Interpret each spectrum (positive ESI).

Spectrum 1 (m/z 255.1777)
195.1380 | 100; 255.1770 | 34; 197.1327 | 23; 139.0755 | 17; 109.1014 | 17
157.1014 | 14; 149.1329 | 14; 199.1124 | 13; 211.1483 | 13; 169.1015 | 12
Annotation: Fragments with one fitting formula: 149.1329 C11H17+, 109.1014 C8H13+. Retention 241 s.

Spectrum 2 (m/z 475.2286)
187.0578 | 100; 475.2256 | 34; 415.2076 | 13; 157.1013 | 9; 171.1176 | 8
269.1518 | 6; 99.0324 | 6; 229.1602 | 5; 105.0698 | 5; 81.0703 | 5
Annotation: Neutral losses: C2H4O2 to 415.2076. Fragments with one fitting formula: 171.1176 C13H15+, 157.1013 C12H13+, 105.0698 C8H9+. Retention 242 s.

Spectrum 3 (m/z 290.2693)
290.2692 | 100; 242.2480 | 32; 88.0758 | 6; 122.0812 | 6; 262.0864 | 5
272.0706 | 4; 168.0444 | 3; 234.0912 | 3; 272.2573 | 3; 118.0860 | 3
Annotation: Ion C16H36NO3+, likely [M+H]+ of C16H35NO3; structure open. Likely class: Organonitrogen compounds. (p = 0.77). Retention 249 s.
Peak assignments: 88.0758 C4H10NO+; 118.0860 C5H12NO2+; 122.0812 C4H12NO3+; 242.2480 C15H32NO+ (loss of CH4O2); 290.2692 C16H36NO3+ precursor
Possible structures for C16H35NO3 [M+H]+ (probability): N,N-bis(2-hydroxyethyl)dodecan-1-amine oxide, CCCCCCCCCCCC[N+]([O-])(CCO)CCO: 0.30; none of these: 0.70

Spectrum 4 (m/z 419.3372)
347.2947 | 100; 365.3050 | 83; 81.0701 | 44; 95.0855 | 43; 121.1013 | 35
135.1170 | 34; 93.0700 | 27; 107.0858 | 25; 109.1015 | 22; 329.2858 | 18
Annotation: Neutral losses: 3 H2O to 365.3050. Candidate ion formulas, none certain: C23H47O6+ (score 0.85, explains 96%). Top candidate: [M+H]+ of C23H46O6. Under C23H47O6+: main product ions: 365.3050 C23H41O3+, 347.2947 C23H39O2+, 135.1170 C10H15+, 121.1013 C9H13+, 109.1015 C8H13+, 107.0858 C8H11+, 95.0855 C7H11+, 93.0700 C7H9+, 81.0701 C6H9+. Retention 249 s.

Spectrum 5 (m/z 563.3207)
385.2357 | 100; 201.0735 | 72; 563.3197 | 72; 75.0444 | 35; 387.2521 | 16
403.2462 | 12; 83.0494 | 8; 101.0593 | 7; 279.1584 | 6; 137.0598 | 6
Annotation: Fragments with one fitting formula: 83.0494 C5H7O+, 75.0444 C3H7O2+. Candidate ion formulas, none certain: C29H48NaO9+ (score 0.10, explains 84%). Retention 251 s.

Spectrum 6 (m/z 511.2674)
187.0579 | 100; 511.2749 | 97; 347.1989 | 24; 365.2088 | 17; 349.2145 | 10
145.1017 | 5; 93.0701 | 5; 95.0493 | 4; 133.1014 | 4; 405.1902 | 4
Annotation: Neutral losses: C6H10O4 to 365.2088, C6H10O5 to 349.2145. Fragments with one fitting formula: 145.1017 C11H13+. Candidate ion formulas, none certain: C28H40NaO7+ (score 0.31, explains 97%). Retention 253 s.

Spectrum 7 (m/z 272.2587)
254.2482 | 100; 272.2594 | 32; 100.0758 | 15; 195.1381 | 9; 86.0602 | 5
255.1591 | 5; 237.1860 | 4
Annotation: Ion C16H34NO2+, likely [M+H]+ of C16H33NO2; structure open. (p = 0.78). Retention 253 s.
Peak assignments: 86.0602 C4H8NO+; 100.0758 C5H10NO+; 254.2482 C16H32NO+ (loss of H2O); 272.2594 C16H34NO2+ precursor
Possible structures for C16H33NO2 [M+H]+ (probability): CCCCCCCCCCCCN1CCOC(O)C1 (in silico): 0.11; none of these: 0.89

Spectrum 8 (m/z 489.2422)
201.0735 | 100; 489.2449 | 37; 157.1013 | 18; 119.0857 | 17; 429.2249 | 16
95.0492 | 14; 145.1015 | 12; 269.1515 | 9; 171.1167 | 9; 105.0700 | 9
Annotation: Fragments with one fitting formula: 171.1167 C13H15+, 157.1013 C12H13+, 145.1015 C11H13+, 119.0857 C9H11+, 105.0700 C8H9+, 95.0492 C6H7O+. Candidate ion formulas, none certain: C20H38N2NaO10+ (score 0.11, explains 95%). Retention 254 s.

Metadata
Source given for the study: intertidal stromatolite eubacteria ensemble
Mass spectrometer: Q Exactive
Preparation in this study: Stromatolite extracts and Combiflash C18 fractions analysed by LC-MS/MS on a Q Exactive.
Setting: intertidal pool
Study: South African Stromatolites 03/18 Scoenmakerskop
